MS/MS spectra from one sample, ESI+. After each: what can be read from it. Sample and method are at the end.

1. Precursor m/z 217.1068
155.070:100[C8H11O3+] 173.081:80[C8H13O4+] 217.106:71[C10H17O5+ (precursor)] 111.044:50[C6H7O2+] 83.049:23[C5H7O+] 101.060:13[C5H9O2+] 69.070:9[C5H9+] 199.096:8[C10H15O4+] 55.054:7[C4H7+] 156.074:6 111.117:6[C8H15+] 89.059:5[C4H9O2+] 104.070:5 199.076:5 199.039:3 127.075:3 83.085:2 174.084:2
Assignment: [M+H]+ of C10H16O5; best candidate, uncertain: Lactone G (AA-DEG), O=C1CCCCC(=O)OCCOCCO1. Confidence 0.66. Retention 559 s.
Chance of each structure: Lactone G (AA-DEG), O=C1CCCCC(=O)OCCOCCO1 as [M+H]+ 0.66; bis(2-hydroxyethyl) hexanedioate, O=C(CCCCC(=O)OCCO)OCCO as [M+H-H2O]+ 0.07; 6-[2-(2-hydroxyethoxy)ethoxy]-6-oxohexanoic acid, O=C(O)CCCCC(=O)OCCOCCO as [M+H-H2O]+ 0.06; other 0.21

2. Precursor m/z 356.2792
161.096:100[C11H13O+] 249.184:88 177.091:45[C11H13O2+] 176.119:31 137.059:22[C8H9O2+] 203.070:16 118.077:15 225.054:11 339.085:11 157.065:9[C11H9O+] 171.044:8 201.054:7 177.055:7 159.079:7[C11H11O+] 133.064:5[C9H9O+] 160.124:5 175.112:4[C12H15O+] 175.076:4[C11H11O2+] 215.071:4 197.058:3 161.060:3 119.049:3 277.087:3 169.065:3 133.101:3 250.189:3 243.067:3 131.086:3
Assignment: [M+NH4]+ of C20H34O4; best candidate, uncertain: 1,4-bis(2-tert-butylperoxypropan-2-yl)benzene, CC(C)(C)OOC(C)(C)c1ccc(C(C)(C)OOC(C)(C)C)cc1. Confidence 0.54. Retention 560 s.
Chance of each structure for C20H34O4 [M+NH4]+: 1,4-bis(2-tert-butylperoxypropan-2-yl)benzene, CC(C)(C)OOC(C)(C)c1ccc(C(C)(C)OOC(C)(C)C)cc1 0.54; other 0.46

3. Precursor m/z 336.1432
271.096:100[C16H15O4+] 283.096:46[C17H15O4+] 251.070:41[C16H11O3+] 223.075:19[C15H11O2+] 243.101:17[C15H15O3+] 91.054:12[C7H7+] 272.100:10 211.075:9[C14H11O2+] 239.070:6[C15H11O3+] 256.073:6 252.074:5 284.100:5 119.049:4 131.049:3 268.071:3 167.070:2
Assignment: Ion formula probably C17H22NO6+. Confidence 0.59. Retention 574 s.

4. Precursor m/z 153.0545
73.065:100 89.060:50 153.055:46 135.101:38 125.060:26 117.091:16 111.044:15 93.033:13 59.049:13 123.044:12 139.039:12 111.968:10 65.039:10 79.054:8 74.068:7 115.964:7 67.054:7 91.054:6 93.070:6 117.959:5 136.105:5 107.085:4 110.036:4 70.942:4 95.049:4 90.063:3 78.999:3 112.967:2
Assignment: Ion formula C8H9O3+; adduct and structure open. Retention 570 s.

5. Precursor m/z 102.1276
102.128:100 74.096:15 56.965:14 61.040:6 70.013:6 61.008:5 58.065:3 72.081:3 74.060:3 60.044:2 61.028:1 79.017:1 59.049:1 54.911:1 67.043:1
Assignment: [M+H]+ of C6H15N; best candidate, uncertain: Triethylamine, CCN(CC)CC. Retention 565 s.

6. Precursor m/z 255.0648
255.065:100[C15H11O4+ (precursor)] 177.055:32 184.052:24 227.070:22[C14H11O3+] 223.075:21 195.080:9 149.060:7 167.085:6[C13H11+] 137.060:3 115.054:3[C9H7+] 199.075:3[C13H11O2+] 209.060:2[C14H9O2+] 181.065:2[C13H9O+] 237.055:2[C15H9O3+] 185.056:2 131.049:2[C9H7O+] 103.054:2[C8H7+] 228.073:1 195.044:1[C13H7O2+] 227.107:1 91.054:1[C7H7+] 178.058:1 224.079:1 212.046:1 139.039:1 237.092:1 240.042:1
Assignment: C15H11O4+; most likely C15H10O4 as [M+H]+. No structure assigned. Confidence 0.83. Retention 574 s.
Chance of each structure for C15H10O4 [M+H]+: 4-hydroxy-7-methoxyphenanthrene-1,2-dione, COc1ccc2c3c(ccc2c1)C(=O)C(=O)C=C3O 0.04; 9-hydroxy-5-methoxyanthracene-1,4-dione, COc1cccc2c(O)c3c(cc12)C(=O)C=CC3=O 0.04; 3-hydroxy-4-methoxyphenanthrene-1,2-dione, COC1=C(O)C(=O)C(=O)c2ccc3ccccc3c21 0.03; other 0.89

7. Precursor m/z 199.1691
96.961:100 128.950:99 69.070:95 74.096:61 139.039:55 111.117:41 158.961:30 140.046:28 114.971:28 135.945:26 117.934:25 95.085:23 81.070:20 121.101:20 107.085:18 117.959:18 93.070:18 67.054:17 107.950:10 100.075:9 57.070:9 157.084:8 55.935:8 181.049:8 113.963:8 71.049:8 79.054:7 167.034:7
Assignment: C12H23O2+; most likely C12H22O2 as [M+H]+. No structure assigned. Much of the strong signal is not assigned to this ion. Retention 562 s.

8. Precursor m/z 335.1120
167.070:100[C9H11O3+] 317.100:35[C17H17O6+] 181.049:34[C9H9O4+] 91.054:27[C7H7+] 271.097:25[C16H15O4+] 213.054:25[C13H9O3+] 135.044:24[C8H7O2+] 119.049:22[C8H7O+] 137.060:21[C8H9O2+] 241.050:19[C14H9O4+] 147.044:19[C9H7O2+] 225.054:19[C14H9O3+] 243.065:17[C14H11O4+] 137.023:15[C7H5O3+] 301.070:15[C16H13O6+] 169.049:15[C8H9O4+] 139.038:15[C7H7O3+] 239.069:9[C15H11O3+] 241.086:9[C15H13O3+] 256.073:9 211.075:9[C14H11O2+] 245.080:8[C14H13O4+] 273.075:8[C15H13O5+] 243.101:8[C15H15O3+] 133.064:7[C9H9O+] 121.028:7[C7H5O2+] 153.054:7[C8H9O3+] 257.081:7[C15H13O4+]
Assignment: Ion formula probably C17H19O7+. Confidence 0.81. Retention 567 s.
Chance of each structure for C17H18O7 [M+H]+: COc1cc(OC)c2c(c1)OC(c1cc(O)c(O)c(O)c1)C(O)C2 0.18; other 0.82

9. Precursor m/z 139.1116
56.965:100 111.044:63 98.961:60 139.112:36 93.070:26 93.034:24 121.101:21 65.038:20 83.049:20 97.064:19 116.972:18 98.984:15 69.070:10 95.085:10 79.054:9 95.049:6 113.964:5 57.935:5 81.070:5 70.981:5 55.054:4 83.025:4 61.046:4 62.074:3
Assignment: Ion formula C9H15O+; adduct and structure open. Much of the strong signal is not assigned to this ion. Retention 561 s.

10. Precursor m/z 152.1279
73.065:100[C4H9O+] 89.060:57[C4H9O2+] 135.101:36[C6H15O3+] 117.091:19[C6H13O2+] 125.059:13 123.044:10 59.049:8[C3H7O+] 111.044:6 111.968:6 93.033:6 93.070:5 115.964:4 74.068:4 107.085:3 65.039:3 90.063:3 79.997:2
Assignment: [M+NH4]+ of C6H14O3; best candidate, uncertain: 2-(2-Ethoxyethoxy)ethanol, CCOCCOCCO. Class: Organooxygen compounds. Confidence 0.50. Retention 561 s.
Chance of each structure for C6H14O3 [M+NH4]+: 2-(2-Ethoxyethoxy)ethanol, CCOCCOCCO 0.50; other 0.50

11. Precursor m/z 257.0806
179.034:100[C9H7O4+] 257.080:50[C15H13O4+ (precursor)] 229.086:14[C14H13O3+] 225.054:9[C14H9O3+] 197.059:8[C13H9O2+] 211.075:6[C14H11O2+] 227.070:6[C14H11O3+] 180.037:5 119.049:4 123.044:4 105.033:3 107.049:3 239.070:2 169.065:2 135.044:2
Assignment: C15H13O4+; most likely C15H12O4 as [M+H]+. No structure assigned. Confidence 0.85. Retention 563 s.

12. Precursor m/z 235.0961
217.107:100 203.070:64[C12H11O3+] 173.081:58 155.070:46[C8H11O3+] 161.060:33[C10H9O2+] 147.080:26[C10H11O+] 111.044:23[C6H7O2+] 235.096:22[C13H15O4+ (precursor)] 89.060:19[C4H9O2+] 218.110:19 175.075:18[C11H11O2+] 157.065:17[C11H9O+] 133.065:14[C9H9O+] 199.097:9 101.060:8[C5H9O2+] 179.106:6[C11H15O2+] 119.085:6[C9H11+] 107.049:6[C7H7O+] 185.059:5[C12H9O2+] 156.073:5 97.028:5[C5H5O2+] 83.049:5[C5H7O+] 81.033:4[C5H5O+] 112.048:4 107.087:4 217.158:4 91.104:4 113.095:3
Assignment: Ion formula probably C13H15O4+. Confidence 0.79. Retention 566 s.

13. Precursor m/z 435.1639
181.049:100[C9H9O4+] 167.070:62[C9H11O3+] 233.082:53[C13H13O4+] 249.112:33[C14H17O4+] 157.083:18 86.060:18 107.049:18[C7H7O+] 187.075:11[C12H11O2+] 151.039:7[C8H7O3+] 201.056:7[C12H9O3+] 221.081:6[C12H13O4+] 219.101:6[C13H15O3+] 147.044:5[C9H7O2+] 205.087:5[C12H13O3+] 212.887:5 137.060:5[C8H9O2+] 168.075:5 244.985:5 315.358:5 373.717:5 165.798:4 248.800:4
Assignment: [M+H]+ of C22H26O9; best candidate, uncertain: Ciwujiatone, COc1cc(C(=O)C2COC(c3cc(OC)c(O)c(OC)c3)C2CO)cc(OC)c1O. Class: Furanoid lignans. Confidence 0.60. Retention 561 s.
Chance of each structure for C22H26O9 [M+H]+: Ciwujiatone, COc1cc(C(=O)C2COC(c3cc(OC)c(O)c(OC)c3)C2CO)cc(OC)c1O 0.60; other 0.40

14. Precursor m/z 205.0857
149.023:100[C8H5O3+] 173.060:50[C11H9O2+] 205.086:37[C12H13O3+ (precursor)] 191.034:22 145.065:19[C10H9O+] 117.070:12[C9H9+] 131.049:6[C9H7O+] 87.044:6[C4H7O2+] 171.102:5 163.940:5 189.055:5[C11H9O3+] 145.930:4 174.063:4 187.075:4 173.024:3 57.070:3 187.038:3 150.027:3 192.037:3 190.061:3 161.061:3 94.890:3 133.065:3 163.076:3 105.070:3 125.096:3 109.905:2 137.000:2
Assignment: Ion formula probably C12H13O3+. May be an in-source fragment. Confidence 0.86. Retention 568 s.

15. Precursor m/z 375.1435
179.070:100[C10H11O3+] 147.044:65[C9H7O2+] 161.060:53[C10H9O2+] 137.060:35[C8H9O2+] 133.065:15[C9H9O+] 253.085:13[C16H13O3+] 119.049:13[C8H7O+] 167.070:12[C9H11O3+] 163.076:9[C10H11O2+] 55.018:8[C3H3O+] 311.091:8[C18H15O5+] 270.089:7 180.074:7 149.060:7[C9H9O2+] 285.111:6[C17H17O4+] 191.070:5[C11H11O3+] 283.096:5[C17H15O4+] 177.055:3 131.049:3 73.028:3 273.111:3 151.076:3 225.091:2 105.070:2 299.091:2 203.070:2 241.088:2 175.076:2
Assignment: C20H23O7+; most likely C20H22O7 as [M+H]+. No structure assigned. Confidence 0.75. Retention 558 s.
Chance of each structure for C20H22O7 [M+H]+: Erythro-Guaiacylglycerol-beta-coniferyl aldehyde ether, COc1cc(C(O)C(CO)Oc2ccc(C=CC=O)cc2OC)ccc1O 0.21; COc1cc(C(O)C(O)COc2ccc(C=CC=O)cc2OC)ccc1O 0.12; other 0.67

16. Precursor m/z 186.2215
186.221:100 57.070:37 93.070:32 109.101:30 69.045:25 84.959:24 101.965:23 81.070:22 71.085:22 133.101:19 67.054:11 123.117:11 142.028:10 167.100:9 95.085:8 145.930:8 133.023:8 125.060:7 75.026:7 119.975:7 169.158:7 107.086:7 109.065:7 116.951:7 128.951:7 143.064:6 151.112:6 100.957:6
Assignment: Ion formula C12H28N+; adduct and structure open. Retention 560 s.

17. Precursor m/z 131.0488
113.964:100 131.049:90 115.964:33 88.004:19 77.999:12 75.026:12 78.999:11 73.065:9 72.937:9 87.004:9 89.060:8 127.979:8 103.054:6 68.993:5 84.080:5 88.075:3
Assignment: Ion formula probably C9H7O+. This scan alone may not settle the call. Much of the strong signal is not assigned to this ion. Retention 561 s.

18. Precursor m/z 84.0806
56.050:100[C3H6N+] 84.081:53[C5H10N+ (precursor)] 70.936:21 55.054:20[C4H7+]
Assignment: C5H10N+; most likely C5H9N as [M+H]+. No structure assigned. Confidence 0.87. Retention 562 s.
Chance of each structure for C5H9N [M+H]+: Pentanenitrile, CCCCC#N 0.30; 2-methyl-1-azabicyclo[1.1.1]pentane, CC1C2CN1C2 0.14; 2-Methylbutyronitrile, CCC(C)C#N 0.06; other 0.50

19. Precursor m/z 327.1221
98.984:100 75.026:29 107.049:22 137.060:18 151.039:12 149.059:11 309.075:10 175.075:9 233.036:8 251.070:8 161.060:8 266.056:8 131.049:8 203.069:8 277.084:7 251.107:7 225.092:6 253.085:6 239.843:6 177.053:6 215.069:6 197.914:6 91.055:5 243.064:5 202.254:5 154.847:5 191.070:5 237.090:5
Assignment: Ion formula probably C19H19O5+. This scan alone may not settle the call. Retention 559 s.

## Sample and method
Organisms in the study include: Bacteria, Fungi
Instrument: Q Exactive Plus
Study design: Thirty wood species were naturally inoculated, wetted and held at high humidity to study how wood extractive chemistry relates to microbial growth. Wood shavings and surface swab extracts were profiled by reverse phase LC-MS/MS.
Run details: material: wood shavings extract; method: reverse phase LC-MS/MS, Q Exactive Plus; extract: 50% methanol soak
Study: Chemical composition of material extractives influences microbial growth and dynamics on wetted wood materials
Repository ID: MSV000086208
